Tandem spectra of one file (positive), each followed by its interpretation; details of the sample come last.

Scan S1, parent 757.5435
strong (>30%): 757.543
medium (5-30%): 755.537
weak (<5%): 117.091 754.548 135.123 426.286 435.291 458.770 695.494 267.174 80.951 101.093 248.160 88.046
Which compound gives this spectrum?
Ion formula probably C40H78NaO11+. This ion alone may not settle the call. Retention 525 s.

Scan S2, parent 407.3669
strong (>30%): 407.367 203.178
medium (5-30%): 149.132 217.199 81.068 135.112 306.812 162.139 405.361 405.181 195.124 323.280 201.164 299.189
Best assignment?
Ion formula probably C30H47+. Retention 525 s.

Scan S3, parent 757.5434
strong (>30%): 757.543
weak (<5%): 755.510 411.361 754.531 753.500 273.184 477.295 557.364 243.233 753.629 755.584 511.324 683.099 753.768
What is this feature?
Ion formula probably C40H78NaO11+. This ion alone may not settle the call. Retention 526 s.

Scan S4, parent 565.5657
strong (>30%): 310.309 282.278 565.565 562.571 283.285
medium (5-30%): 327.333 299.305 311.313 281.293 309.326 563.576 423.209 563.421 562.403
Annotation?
Likely formula C36H72N2O2 ([M+H]+, ion C36H73N2O2+). Retention 526 s.

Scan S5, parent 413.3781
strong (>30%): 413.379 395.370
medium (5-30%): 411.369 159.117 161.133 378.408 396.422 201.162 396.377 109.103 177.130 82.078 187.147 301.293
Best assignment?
Composition C29H49O+; not identified further. Retention 530 s.

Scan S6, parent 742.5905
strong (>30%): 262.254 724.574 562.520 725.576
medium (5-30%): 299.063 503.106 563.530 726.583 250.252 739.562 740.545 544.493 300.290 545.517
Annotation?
Formula: undetermined. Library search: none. Retention 531 s.

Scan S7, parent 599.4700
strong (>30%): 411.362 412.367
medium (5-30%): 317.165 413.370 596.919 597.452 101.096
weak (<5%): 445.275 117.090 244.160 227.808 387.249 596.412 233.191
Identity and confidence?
Ion formula probably C38H63O5+. A better scan would help confirm this. (p = 0.88). Retention 539 s.
Peaks: 101.096 = C6H13O+; 411.362 = C29H47O+

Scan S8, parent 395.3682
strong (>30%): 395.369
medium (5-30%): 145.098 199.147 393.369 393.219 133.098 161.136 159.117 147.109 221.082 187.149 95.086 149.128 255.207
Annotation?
Composition C29H47+; not identified further. A better scan would help confirm this. Retention 544 s.

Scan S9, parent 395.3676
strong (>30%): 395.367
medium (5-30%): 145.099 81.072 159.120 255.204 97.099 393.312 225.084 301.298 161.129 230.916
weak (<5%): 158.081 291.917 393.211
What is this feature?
Composition C29H47+; not identified further. A better scan would help confirm this. Retention 545 s.

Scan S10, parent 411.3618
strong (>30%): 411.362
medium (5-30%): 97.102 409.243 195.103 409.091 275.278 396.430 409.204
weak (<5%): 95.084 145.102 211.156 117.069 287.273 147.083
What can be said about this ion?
Ion formula probably C29H47O+. A better scan would help confirm this. Retention 568 s.

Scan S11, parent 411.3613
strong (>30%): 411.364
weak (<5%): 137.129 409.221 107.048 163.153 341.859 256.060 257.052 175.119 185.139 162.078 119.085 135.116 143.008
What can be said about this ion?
Ion formula probably C29H47O+. A better scan would help confirm this. Retention 569 s.

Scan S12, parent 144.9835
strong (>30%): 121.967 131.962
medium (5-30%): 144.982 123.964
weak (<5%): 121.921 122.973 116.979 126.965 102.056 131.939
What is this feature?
Likely inorganic or metal-containing ion. (p = 0.80). Retention 588 s.

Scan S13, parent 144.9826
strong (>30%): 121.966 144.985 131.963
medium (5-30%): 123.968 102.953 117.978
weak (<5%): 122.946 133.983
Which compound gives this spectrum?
Likely inorganic or metal-containing ion. (p = 0.80). Retention 591 s.

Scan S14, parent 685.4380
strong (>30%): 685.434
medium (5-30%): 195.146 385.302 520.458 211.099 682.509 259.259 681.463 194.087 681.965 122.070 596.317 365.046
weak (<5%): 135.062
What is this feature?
Ion formula probably C42H63NaO4P+. This ion alone may not settle the call. Retention 597 s.

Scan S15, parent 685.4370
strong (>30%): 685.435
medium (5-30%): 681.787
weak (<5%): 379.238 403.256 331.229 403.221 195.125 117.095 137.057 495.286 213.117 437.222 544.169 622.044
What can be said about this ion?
Ion formula probably C42H63NaO4P+. This ion alone may not settle the call. Retention 597 s.

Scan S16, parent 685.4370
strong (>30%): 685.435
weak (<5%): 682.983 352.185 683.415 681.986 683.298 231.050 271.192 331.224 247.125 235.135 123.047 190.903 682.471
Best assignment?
Composition C42H63NaO4P+; not identified further. This ion alone may not settle the call. Retention 599 s.

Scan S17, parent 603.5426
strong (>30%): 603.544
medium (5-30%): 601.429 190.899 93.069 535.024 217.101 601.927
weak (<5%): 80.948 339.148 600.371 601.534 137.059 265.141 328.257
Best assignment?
Ion formula probably C36H72N2NaO3+. This ion alone may not settle the call. Retention 600 s.

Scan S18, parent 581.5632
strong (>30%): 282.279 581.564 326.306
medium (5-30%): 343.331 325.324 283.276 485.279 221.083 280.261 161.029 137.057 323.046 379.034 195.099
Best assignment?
Composition C36H73N2O3+; not identified further. A better scan would help confirm this. (p = 0.93). Retention 600 s.
Peaks: 282.279 = C18H36NO+; 283.276 = C17H35N2O+; 326.306 = C20H40NO2+; 343.331 = C20H43N2O2+; 581.564 = precursor

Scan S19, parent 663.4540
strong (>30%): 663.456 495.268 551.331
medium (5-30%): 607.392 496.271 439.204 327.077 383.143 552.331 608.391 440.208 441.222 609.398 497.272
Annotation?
Likely Tris(2,4-di-tert-butylphenyl)phosphate, CC(C)(C)c1ccc(OP(=O)(Oc2ccc(C(C)(C)C)cc2C(C)(C)C)Oc2ccc(C(C)(C)C)cc2C(C)(C)C)c(C(C)(C)C)c1 (C42H63O4P, [M+H]+). (p = 0.81). Retention 601 s.
Peaks: 327.077 = C18H16O4P+; 439.204 = C26H32O4P+; 495.268 = C30H40O4P+; 551.331 = C34H48O4P+; 607.392 = C38H56O4P+ (loss of C4H8); 663.456 = precursor
Structure candidates for C42H63O4P [M+H]+, most likely first: Tris(2,4-di-tert-butylphenyl)phosphate, CC(C)(C)c1ccc(OP(=O)(Oc2ccc(C(C)(C)C)cc2C(C)(C)C)Oc2ccc(C(C)(C)C)cc2C(C)(C)C)c(C(C)(C)C)c1 (0.81); not listed (0.19)

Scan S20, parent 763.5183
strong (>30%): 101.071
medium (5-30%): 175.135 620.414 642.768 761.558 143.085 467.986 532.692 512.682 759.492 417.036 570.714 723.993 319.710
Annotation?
By mass alone: 101.071 C4H9N2O+. Formula: undetermined. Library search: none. Retention 601 s.

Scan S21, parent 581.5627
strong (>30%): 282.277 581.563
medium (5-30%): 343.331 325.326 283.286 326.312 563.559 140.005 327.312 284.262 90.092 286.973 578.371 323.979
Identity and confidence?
Ion formula probably C36H73N2O3+. A better scan would help confirm this. Retention 603 s.

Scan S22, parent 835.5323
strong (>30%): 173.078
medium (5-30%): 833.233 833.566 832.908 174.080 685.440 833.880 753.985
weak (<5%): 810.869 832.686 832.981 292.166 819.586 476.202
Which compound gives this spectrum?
Ion formula probably C48H76NaO10+. (p = 0.59). Retention 604 s.
Peaks: 173.078 = C6H14NaO4+

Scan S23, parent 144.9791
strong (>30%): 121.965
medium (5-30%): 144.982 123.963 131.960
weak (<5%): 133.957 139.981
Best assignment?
Likely inorganic or metal-containing ion. A better scan would help confirm this. (p = 0.78). Retention 607 s.

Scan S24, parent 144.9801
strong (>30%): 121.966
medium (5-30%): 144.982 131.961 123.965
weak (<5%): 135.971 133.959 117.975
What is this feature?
Likely inorganic or metal-containing ion. (p = 0.80). Retention 611 s.

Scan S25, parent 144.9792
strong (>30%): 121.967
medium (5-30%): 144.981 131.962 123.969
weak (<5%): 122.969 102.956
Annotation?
Likely inorganic or metal-containing ion. (p = 0.80). Retention 613 s.

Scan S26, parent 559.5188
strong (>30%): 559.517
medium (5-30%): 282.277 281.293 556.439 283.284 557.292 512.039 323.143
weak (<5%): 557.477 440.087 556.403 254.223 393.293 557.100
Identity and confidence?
Ion formula probably C34H68N2NaO2+. This ion alone may not settle the call. Retention 615 s.

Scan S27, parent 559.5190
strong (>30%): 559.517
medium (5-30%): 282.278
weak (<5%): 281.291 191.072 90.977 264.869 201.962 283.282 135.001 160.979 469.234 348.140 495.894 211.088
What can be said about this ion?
Ion formula probably C34H68N2NaO2+. This ion alone may not settle the call. Retention 616 s.

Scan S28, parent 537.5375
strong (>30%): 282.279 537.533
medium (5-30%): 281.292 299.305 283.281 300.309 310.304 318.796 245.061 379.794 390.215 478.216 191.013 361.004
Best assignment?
Ion formula probably C34H69N2O2+. A better scan would help confirm this. (p = 0.87). Retention 617 s.
Peaks: 282.279 = C18H36NO+; 299.305 = C18H39N2O+; 537.533 = precursor
Structure candidates for C34H68N2O2 [M+H]+, most likely first: N-[2-(hexadecanoylamino)ethyl]hexadecanamide, CCCCCCCCCCCCCCCC(=O)NCCNC(=O)CCCCCCCCCCCCCCC (0.31); 2-hexyl-N-[2-(2-hexyldecanoylamino)ethyl]decanamide, CCCCCCCCC(CCCCCC)C(=O)NCCNC(=O)C(CCCCCC)CCCCCCCC (0.05); not listed (0.64)

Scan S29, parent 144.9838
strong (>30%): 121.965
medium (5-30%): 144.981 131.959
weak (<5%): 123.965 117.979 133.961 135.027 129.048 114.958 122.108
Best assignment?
Likely inorganic or metal-containing ion. (p = 0.80). Retention 619 s.
